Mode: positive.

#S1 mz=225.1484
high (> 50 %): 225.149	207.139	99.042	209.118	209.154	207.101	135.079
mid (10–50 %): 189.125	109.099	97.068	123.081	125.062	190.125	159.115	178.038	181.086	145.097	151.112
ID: Tentative composition C13H21O3+. Much of the strong signal is not assigned to this ion. It comes off at 154 s.

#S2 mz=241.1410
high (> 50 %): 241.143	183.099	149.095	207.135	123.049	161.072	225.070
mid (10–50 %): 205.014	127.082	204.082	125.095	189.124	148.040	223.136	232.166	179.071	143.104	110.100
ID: A weak lead: MG 8:0, C11H22O4, [M+Na]+. Much of the strong signal is not assigned to this ion. It comes off at 62 s.

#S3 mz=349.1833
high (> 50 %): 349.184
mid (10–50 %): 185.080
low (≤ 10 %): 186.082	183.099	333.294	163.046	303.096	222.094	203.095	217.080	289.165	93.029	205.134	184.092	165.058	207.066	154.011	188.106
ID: Tentative composition C14H30NaO8+. Another ion of the same compound would help confirm this. It comes off at 125 s.

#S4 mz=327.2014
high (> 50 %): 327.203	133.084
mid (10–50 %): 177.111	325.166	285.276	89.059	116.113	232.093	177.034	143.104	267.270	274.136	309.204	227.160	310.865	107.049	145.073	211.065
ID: Tentative composition C14H31O8+. Much of the strong signal is not assigned to this ion. It comes off at 126 s.

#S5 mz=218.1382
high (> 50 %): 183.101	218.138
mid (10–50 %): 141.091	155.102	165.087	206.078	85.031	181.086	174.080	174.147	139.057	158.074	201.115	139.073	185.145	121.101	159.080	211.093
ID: Composition C10H20NO4+; not identified further. It comes off at 110 s.

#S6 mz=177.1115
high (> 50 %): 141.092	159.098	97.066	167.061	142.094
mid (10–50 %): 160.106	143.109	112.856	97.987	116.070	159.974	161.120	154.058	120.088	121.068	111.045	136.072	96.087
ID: Tentative composition C8H17O4+. Much of the strong signal is not assigned to this ion. It comes off at 69 s.

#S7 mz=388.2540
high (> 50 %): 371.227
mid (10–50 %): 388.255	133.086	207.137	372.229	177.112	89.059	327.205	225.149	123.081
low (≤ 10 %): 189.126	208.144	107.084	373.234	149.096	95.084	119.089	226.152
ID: Likely Octaethylene glycol, OCCOCCOCCOCCOCCOCCOCCOCCO (C16H34O9, [M+NH4]+). Likely class: Organooxygen compounds. It comes off at 166 s.
Chance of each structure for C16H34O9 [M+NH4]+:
Octaethylene glycol, OCCOCCOCCOCCOCCOCCOCCOCCO: 79%
something else: 21%
Peak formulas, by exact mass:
388.255 = C16H38NO9+ precursor
371.227 = C16H35O9+ (loss of NH3)
225.149 = C13H21O3+
207.137 = C13H19O2+
189.126 = C13H17O+
177.112 = C8H17O4+
149.096 = C10H13O+
133.086 = C6H13O3+
123.081 = C8H11O+
107.084 = C8H11+
95.084 = C7H11+
89.059 = C4H9O2+

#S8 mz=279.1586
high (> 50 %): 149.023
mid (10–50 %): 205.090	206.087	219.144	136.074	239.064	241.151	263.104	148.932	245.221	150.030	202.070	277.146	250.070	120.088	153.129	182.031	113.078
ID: Composition C16H23O4+; not identified further. Much of the strong signal is not assigned to this ion. It comes off at 66 s.

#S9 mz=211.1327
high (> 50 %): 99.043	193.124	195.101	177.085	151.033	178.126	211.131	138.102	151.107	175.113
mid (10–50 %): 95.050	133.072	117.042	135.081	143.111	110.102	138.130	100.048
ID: Composition C12H19O3+; not identified further. Much of the strong signal is not assigned to this ion. It comes off at 130 s.

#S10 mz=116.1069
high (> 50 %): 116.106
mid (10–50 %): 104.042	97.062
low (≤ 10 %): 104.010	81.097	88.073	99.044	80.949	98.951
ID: Tentative composition C6H14NO+. It comes off at 134 s.

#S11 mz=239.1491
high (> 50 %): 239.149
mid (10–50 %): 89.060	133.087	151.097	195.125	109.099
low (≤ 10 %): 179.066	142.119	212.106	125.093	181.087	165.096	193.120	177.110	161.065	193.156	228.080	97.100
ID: Tentative composition C10H23O6+. It comes off at 120 s.

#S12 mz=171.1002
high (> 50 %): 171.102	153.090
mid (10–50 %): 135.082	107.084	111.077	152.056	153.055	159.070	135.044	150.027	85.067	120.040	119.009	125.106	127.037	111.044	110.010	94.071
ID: Tentative composition C9H15O3+. Much of the strong signal is not assigned to this ion. It comes off at 59 s.

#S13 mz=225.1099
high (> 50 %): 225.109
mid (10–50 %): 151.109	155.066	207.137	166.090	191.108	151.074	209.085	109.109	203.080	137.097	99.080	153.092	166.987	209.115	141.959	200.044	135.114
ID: Tentative composition C10H18NaO4+. This spectrum alone may not be enough to confirm it. Much of the strong signal is not assigned to this ion. It comes off at 149 s.

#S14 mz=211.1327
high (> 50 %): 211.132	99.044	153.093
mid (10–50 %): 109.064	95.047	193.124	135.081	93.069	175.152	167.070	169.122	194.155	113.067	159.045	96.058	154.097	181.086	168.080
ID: Composition C12H19O3+; not identified further. It comes off at 162 s.

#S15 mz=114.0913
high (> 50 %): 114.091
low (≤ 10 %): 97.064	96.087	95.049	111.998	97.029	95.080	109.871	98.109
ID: Composition C6H12NO+; not identified further. This scan alone may not settle the call. It comes off at 87 s.

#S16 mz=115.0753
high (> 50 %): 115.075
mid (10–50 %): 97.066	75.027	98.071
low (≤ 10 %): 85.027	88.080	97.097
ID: Composition C6H11O2+; not identified further. This scan alone may not settle the call. It comes off at 126 s.

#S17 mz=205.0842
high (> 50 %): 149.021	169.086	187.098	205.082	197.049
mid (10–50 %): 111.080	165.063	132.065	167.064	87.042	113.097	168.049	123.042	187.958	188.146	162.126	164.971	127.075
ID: Tentative composition C10H14NaO3+. This spectrum alone may not be enough to confirm it. It comes off at 74 s.

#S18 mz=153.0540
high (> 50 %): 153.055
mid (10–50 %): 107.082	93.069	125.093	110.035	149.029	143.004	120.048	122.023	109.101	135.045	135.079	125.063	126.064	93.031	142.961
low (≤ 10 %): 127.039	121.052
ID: Tentative composition C8H9O3+. This scan alone may not settle the call. It comes off at 99 s.

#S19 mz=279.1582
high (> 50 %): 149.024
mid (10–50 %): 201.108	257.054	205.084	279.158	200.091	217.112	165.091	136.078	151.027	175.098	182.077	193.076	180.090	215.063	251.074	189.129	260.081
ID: Tentative composition C16H23O4+. It comes off at 102 s.

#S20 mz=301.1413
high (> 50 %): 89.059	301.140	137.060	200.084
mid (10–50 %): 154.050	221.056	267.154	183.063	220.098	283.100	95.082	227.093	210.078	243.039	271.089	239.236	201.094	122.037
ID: Tentative composition C16H22NaO4+. Another ion of the same compound would help confirm this. Much of the strong signal is not assigned to this ion. It comes off at 101 s.

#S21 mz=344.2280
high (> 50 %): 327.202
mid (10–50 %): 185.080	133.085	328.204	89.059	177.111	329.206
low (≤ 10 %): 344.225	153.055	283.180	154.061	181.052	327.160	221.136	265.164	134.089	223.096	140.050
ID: Tentative composition C14H34NO8+. Another ion of the same compound would help confirm this. It comes off at 160 s.
Peak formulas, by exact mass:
344.225 = C14H34NO8+ precursor
327.202 = C14H31O8+ (loss of NH3)
185.080 = C9H13O4+
177.111 = C8H17O4+
153.055 = C8H9O3+
133.085 = C6H13O3+
89.059 = C4H9O2+

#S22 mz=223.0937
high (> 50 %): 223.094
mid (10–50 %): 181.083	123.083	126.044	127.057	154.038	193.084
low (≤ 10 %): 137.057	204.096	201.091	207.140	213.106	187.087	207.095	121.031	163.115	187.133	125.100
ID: Tentative composition C10H16NaO4+. Another ion of the same compound would help confirm this. It comes off at 111 s.

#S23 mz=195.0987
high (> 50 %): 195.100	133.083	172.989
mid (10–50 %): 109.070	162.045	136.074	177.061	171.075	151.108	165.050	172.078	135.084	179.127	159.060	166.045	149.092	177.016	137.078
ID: Tentative composition C9H16NaO3+. Another ion of the same compound would help confirm this. Much of the strong signal is not assigned to this ion. It comes off at 60 s.

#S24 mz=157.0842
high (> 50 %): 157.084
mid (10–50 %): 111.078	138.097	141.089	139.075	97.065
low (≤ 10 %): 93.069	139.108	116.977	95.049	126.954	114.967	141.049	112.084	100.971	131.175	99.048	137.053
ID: Tentative composition C6H14NaO3+. Another ion of the same compound would help confirm this. It comes off at 82 s.

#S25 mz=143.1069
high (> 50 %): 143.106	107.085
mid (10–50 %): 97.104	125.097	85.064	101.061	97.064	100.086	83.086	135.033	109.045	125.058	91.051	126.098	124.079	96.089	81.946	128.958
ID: Composition C8H15O2+; not identified further. It comes off at 155 s.

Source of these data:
Source given for the study: environmental samples
Mass spectrometer: maXis
Run details: material: house surface swab; setting: houses along an urbanization gradient, Amazon
Dataset: Amazon urbanization - housing analysis
MassIVE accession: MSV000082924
